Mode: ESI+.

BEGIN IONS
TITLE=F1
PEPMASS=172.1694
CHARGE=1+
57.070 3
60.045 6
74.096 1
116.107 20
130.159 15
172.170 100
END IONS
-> [M+H]+ of C10H21NO, probably N,N-Dibutylacetamide, CCCCN(CCCC)C(C)=O. Eluted at 10.8 min.
Structure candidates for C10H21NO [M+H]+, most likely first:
N,N-Dibutylacetamide, CCCCN(CCCC)C(C)=O 0.71
something else 0.29
Annotated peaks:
57.070 = C4H9+ (*CCCC)
60.045 = C2H6NO+
74.096 = C4H12N+ loss of C6H10O
116.107 = C6H14NO+ (*N(CCCC)C(C)=O)
130.159 = C8H20N+ loss of C2H2O
172.170 = C10H22NO+ precursor

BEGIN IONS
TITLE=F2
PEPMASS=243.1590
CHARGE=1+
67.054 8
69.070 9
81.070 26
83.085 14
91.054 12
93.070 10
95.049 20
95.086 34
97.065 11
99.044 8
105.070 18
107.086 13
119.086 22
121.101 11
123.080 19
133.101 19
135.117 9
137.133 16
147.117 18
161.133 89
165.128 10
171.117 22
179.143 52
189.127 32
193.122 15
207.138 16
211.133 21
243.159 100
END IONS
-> Likely formula C13H22O4 ([M+H]+, ion C13H23O4+). Class: Fatty Acyls. Eluted at 10.1 min.
Annotated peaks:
67.054 = C5H7+
69.070 = C5H9+
81.070 = C6H9+
83.085 = C6H11+
91.054 = C7H7+
93.070 = C7H9+
95.049 = C6H7O+
95.086 = C7H11+
97.065 = C6H9O+
99.044 = C5H7O2+
105.070 = C8H9+
107.086 = C8H11+
119.086 = C9H11+
121.101 = C9H13+
123.080 = C8H11O+
133.101 = C10H13+
135.117 = C10H15+
137.133 = C10H17+
147.117 = C11H15+ loss of C2H8O4
161.133 = C12H17+ loss of CH6O4
165.128 = C11H17O+ loss of C2H6O3
171.117 = C13H15+ loss of H8O4
179.143 = C12H19O+ loss of CH2O2 + H2O
189.127 = C13H17O+ loss of 3 H2O
193.122 = C12H17O2+ loss of CH6O2
207.138 = C13H19O2+ loss of 2 H2O
211.133 = C12H19O3+ loss of CH4O
243.159 = C13H23O4+ precursor

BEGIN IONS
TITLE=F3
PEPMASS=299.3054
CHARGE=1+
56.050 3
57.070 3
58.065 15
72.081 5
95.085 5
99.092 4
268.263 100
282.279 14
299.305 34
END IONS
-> [M+H]+ of C18H38N2O; a weak lead is N-[3-(methylamino)propyl]tetradecanamide, CCCCCCCCCCCCCC(=O)NCCCNC or something close to it. Eluted at 10.8 min.
Structure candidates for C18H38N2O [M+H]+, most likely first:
N-[3-(methylamino)propyl]tetradecanamide, CCCCCCCCCCCCCC(=O)NCCCNC 0.64
something else 0.36
Annotated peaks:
58.065 = C3H8N+
72.081 = C4H10N+
95.085 = C7H11+
268.263 = C17H34NO+ loss of CH5N
282.279 = C18H36NO+ loss of NH3
299.305 = C18H39N2O+ precursor

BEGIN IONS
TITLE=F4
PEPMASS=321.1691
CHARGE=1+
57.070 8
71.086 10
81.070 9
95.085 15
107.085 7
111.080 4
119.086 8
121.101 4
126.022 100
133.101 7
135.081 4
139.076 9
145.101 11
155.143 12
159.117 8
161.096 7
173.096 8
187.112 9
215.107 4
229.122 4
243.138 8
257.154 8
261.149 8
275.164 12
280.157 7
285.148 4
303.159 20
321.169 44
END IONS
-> Ion formula probably C18H25O5+. Eluted at 10.0 min.

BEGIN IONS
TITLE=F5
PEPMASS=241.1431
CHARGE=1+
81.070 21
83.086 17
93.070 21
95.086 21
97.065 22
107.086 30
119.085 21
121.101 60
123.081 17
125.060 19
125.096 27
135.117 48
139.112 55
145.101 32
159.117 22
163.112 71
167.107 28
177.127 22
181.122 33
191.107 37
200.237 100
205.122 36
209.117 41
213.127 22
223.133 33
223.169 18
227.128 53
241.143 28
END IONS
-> Likely formula C13H20O4 ([M+H]+, ion C13H21O4+). Eluted at 10.9 min.
Annotated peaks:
81.070 = C6H9+
83.086 = C6H11+
93.070 = C7H9+
95.086 = C7H11+
97.065 = C6H9O+
107.086 = C8H11+
119.085 = C9H11+
121.101 = C9H13+
123.081 = C8H11O+
125.060 = C7H9O2+
125.096 = C8H13O+
135.117 = C10H15+
139.112 = C9H15O+
145.101 = C11H13+ loss of C2H8O4
159.117 = C12H15+ loss of CH6O4
163.112 = C11H15O+ loss of C2H6O3
167.107 = C10H15O2+ loss of C3H6O2
177.127 = C12H17O+ loss of CH2O2 + H2O
181.122 = C11H17O2+ loss of C2H4O2
191.107 = C12H15O2+ loss of CH6O2
205.122 = C13H17O2+ loss of 2 H2O
209.117 = C12H17O3+ loss of CH4O
223.133 = C13H19O3+ loss of H2O
227.128 = C12H19O4+ loss of CH2
241.143 = C13H21O4+ precursor

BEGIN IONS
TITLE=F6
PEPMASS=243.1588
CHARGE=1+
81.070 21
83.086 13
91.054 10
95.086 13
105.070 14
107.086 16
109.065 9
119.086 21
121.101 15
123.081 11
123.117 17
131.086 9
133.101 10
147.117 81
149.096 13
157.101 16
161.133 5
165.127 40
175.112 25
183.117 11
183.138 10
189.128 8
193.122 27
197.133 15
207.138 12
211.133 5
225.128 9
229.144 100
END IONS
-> Tentatively the lipid FA 12:2;O2 methyl ester (C13H22O4, [M+H]+). Eluted at 11.1 min.
Annotated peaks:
81.070 = C6H9+
83.086 = C6H11+
91.054 = C7H7+
95.086 = C7H11+
105.070 = C8H9+
107.086 = C8H11+
109.065 = C7H9O+
119.086 = C9H11+
121.101 = C9H13+
123.081 = C8H11O+
123.117 = C9H15+
131.086 = C10H11+
133.101 = C10H13+
147.117 = C11H15+ loss of C2H8O4
149.096 = C10H13O+ loss of C3H10O3
157.101 = C12H13+ loss of CH10O4
161.133 = C12H17+ loss of CH6O4
165.127 = C11H17O+ loss of C2H6O3
175.112 = C12H15O+ loss of CH8O3
183.138 = C11H19O2+ loss of C2H4O2
189.128 = C13H17O+ loss of 3 H2O
193.122 = C12H17O2+ loss of CH6O2
207.138 = C13H19O2+ loss of 2 H2O
211.133 = C12H19O3+ loss of CH4O
229.144 = C12H21O4+ loss of CH2

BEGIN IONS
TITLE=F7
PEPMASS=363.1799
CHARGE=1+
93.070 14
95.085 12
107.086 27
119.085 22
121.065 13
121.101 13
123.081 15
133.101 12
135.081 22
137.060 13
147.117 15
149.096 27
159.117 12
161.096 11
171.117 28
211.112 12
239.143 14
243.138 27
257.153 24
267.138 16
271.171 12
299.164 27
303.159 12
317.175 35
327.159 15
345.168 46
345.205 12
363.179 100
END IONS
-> Likely formula C20H26O6 ([M+H]+, ion C20H27O6+). Eluted at 10.1 min.
Annotated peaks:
93.070 = C7H9+
95.085 = C7H11+
107.086 = C8H11+
119.085 = C9H11+
121.065 = C8H9O+
121.101 = C9H13+
123.081 = C8H11O+
133.101 = C10H13+
135.081 = C9H11O+
137.060 = C8H9O2+
147.117 = C11H15+
149.096 = C10H13O+
159.117 = C12H15+
161.096 = C11H13O+
171.117 = C13H15+
211.112 = C15H15O+
239.143 = C17H19O+
243.138 = C16H19O2+
257.153 = C17H21O2+
267.138 = C18H19O2+ loss of C2H8O4
299.164 = C19H23O3+ loss of CH2O2 + H2O
303.159 = C18H23O4+ loss of C2H4O2
317.175 = C19H25O4+ loss of CH2O2
327.159 = C20H23O4+ loss of 2 H2O
345.168 = C20H25O5+ loss of H2O
363.179 = C20H27O6+ precursor

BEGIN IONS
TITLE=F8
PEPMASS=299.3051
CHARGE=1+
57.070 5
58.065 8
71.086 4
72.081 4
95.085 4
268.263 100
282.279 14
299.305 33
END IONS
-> [M+H]+ of C18H38N2O; a weak lead is N-[3-(methylamino)propyl]tetradecanamide, CCCCCCCCCCCCCC(=O)NCCCNC or something close to it. Eluted at 11.0 min.
Structure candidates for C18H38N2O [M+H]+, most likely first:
N-[3-(methylamino)propyl]tetradecanamide, CCCCCCCCCCCCCC(=O)NCCCNC 0.65
something else 0.35
Annotated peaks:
57.070 = C4H9+
58.065 = C3H8N+
95.085 = C7H11+
268.263 = C17H34NO+ loss of CH5N
282.279 = C18H36NO+ loss of NH3
299.305 = C18H39N2O+ precursor

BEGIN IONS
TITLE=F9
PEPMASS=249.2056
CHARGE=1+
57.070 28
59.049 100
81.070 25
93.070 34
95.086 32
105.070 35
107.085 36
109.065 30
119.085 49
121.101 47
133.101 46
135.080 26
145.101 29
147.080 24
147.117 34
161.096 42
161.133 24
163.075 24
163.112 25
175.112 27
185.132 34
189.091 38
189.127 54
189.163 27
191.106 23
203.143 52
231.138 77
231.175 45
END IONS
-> The ion is C13H29O4+. A better scan would help confirm this. Eluted at 10.6 min.

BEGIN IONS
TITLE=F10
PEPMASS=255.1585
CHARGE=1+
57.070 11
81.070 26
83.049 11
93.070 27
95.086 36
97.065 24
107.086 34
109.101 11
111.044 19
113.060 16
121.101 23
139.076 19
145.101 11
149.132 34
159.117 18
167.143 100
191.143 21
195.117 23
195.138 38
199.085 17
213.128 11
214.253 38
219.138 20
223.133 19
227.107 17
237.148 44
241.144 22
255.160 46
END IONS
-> Likely formula C14H22O4 ([M+H]+, ion C14H23O4+). Eluted at 10.6 min.
Annotated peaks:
57.070 = C4H9+
81.070 = C6H9+
83.049 = C5H7O+
93.070 = C7H9+
95.086 = C7H11+
97.065 = C6H9O+
107.086 = C8H11+
109.101 = C8H13+
111.044 = C6H7O2+
113.060 = C6H9O2+
121.101 = C9H13+
139.076 = C8H11O2+
145.101 = C11H13+
149.132 = C11H17+
159.117 = C12H15+ loss of C2H8O4
167.143 = C11H19O+ loss of C3H4O3
191.143 = C13H19O+ loss of CH2O2 + H2O
195.138 = C12H19O2+ loss of C2H4O2
219.138 = C14H19O2+ loss of 2 H2O
223.133 = C13H19O3+ loss of CH4O
237.148 = C14H21O3+ loss of H2O
241.144 = C13H21O4+ loss of CH2
255.160 = C14H23O4+ precursor

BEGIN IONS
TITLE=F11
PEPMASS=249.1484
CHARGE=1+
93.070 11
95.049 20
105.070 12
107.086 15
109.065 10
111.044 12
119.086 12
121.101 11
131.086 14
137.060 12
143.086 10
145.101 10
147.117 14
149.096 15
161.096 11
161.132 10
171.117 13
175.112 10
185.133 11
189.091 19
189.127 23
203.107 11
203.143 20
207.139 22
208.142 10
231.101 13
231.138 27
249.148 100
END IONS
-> Likely formula C15H20O3 ([M+H]+, ion C15H21O3+). Eluted at 10.1 min.
Annotated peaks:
93.070 = C7H9+
95.049 = C6H7O+
105.070 = C8H9+
107.086 = C8H11+
109.065 = C7H9O+
111.044 = C6H7O2+
119.086 = C9H11+
121.101 = C9H13+
131.086 = C10H11+
137.060 = C8H9O2+
143.086 = C11H11+
145.101 = C11H13+
147.117 = C11H15+
149.096 = C10H13O+
161.096 = C11H13O+ loss of C4H8O2
161.132 = C12H17+ loss of C3H4O3
171.117 = C13H15+ loss of C2H6O3
175.112 = C12H15O+ loss of C3H6O2
185.133 = C14H17+ loss of CH2O2 + H2O
189.091 = C12H13O2+ loss of C3H8O
189.127 = C13H17O+ loss of C2H4O2
203.107 = C13H15O2+ loss of C2H6O
203.143 = C14H19O+ loss of CH2O2
207.139 = C13H19O2+ loss of C2H2O
231.138 = C15H19O2+ loss of H2O
249.148 = C15H21O3+ precursor

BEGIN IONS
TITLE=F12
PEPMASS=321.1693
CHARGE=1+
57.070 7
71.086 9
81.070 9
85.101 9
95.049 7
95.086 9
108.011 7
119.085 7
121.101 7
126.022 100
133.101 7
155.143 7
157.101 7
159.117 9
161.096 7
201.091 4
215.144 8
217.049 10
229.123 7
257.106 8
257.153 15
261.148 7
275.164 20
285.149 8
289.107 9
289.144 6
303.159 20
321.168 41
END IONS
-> Ion formula probably C18H25O5+. Some main peaks are unassigned, so the spectrum may be mixed. Eluted at 9.9 min.

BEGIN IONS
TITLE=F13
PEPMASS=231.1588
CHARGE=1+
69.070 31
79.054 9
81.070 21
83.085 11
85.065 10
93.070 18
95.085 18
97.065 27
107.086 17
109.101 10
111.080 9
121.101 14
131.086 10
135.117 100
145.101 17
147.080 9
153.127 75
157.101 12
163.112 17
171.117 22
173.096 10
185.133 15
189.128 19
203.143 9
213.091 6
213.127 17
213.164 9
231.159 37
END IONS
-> [M+H]+ of C12H22O4; a weak lead is 11-methoxy-11-oxoundecanoic acid, COC(=O)CCCCCCCCCC(=O)O or something close to it. Eluted at 11.0 min.
Structure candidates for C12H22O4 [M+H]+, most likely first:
11-methoxy-11-oxoundecanoic acid, COC(=O)CCCCCCCCCC(=O)O 0.11
Dodecanedioic acid, O=C(O)CCCCCCCCCCC(=O)O 0.11
something else 0.78
Annotated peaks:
69.070 = C5H9+
79.054 = C6H7+
81.070 = C6H9+
83.085 = C6H11+
85.065 = C5H9O+
93.070 = C7H9+
95.085 = C7H11+
97.065 = C6H9O+
107.086 = C8H11+
109.101 = C8H13+
111.080 = C7H11O+
121.101 = C9H13+
131.086 = C10H11+
135.117 = C10H15+ loss of C2H8O4
145.101 = C11H13+ loss of CH10O4
147.080 = C10H11O+ loss of C2H12O3
153.127 = C10H17O+ loss of C2H6O3
163.112 = C11H15O+ loss of CH8O3
231.159 = C12H23O4+ precursor

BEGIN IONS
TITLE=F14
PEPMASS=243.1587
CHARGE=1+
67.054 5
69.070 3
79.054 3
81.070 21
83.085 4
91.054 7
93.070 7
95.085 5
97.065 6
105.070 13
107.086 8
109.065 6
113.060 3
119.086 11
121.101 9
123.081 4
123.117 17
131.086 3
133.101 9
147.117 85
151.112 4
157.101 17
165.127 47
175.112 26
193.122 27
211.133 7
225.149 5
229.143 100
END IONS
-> Tentatively the lipid FA 12:2;O2 methyl ester (C13H22O4, [M+H]+). Eluted at 11.0 min.
Annotated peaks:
67.054 = C5H7+
81.070 = C6H9+
83.085 = C6H11+
91.054 = C7H7+
93.070 = C7H9+
95.085 = C7H11+
97.065 = C6H9O+
105.070 = C8H9+
107.086 = C8H11+
109.065 = C7H9O+
119.086 = C9H11+
121.101 = C9H13+
123.117 = C9H15+
133.101 = C10H13+
147.117 = C11H15+ loss of C2H8O4
151.112 = C10H15O+ loss of C3H8O3
157.101 = C12H13+ loss of CH10O4
165.127 = C11H17O+ loss of C2H6O3
175.112 = C12H15O+ loss of CH8O3
193.122 = C12H17O2+ loss of CH6O2
211.133 = C12H19O3+ loss of CH4O
225.149 = C13H21O3+ loss of H2O
229.143 = C12H21O4+ loss of CH2

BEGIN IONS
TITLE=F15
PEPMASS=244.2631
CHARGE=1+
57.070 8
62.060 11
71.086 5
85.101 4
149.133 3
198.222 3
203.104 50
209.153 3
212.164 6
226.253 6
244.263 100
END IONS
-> Likely formula C15H33NO ([M+H]+, ion C15H34NO+). Eluted at 10.5 min.

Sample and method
Listed for the study as a whole: Synechococcus, environmental samples
Mass spectrometer: Q Exactive
Preparation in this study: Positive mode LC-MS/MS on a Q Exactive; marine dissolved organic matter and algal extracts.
Method: positive mode MS/MS, Q Exactive
Dataset: DOM Interlab-LCMS 2021 - lab22
Repository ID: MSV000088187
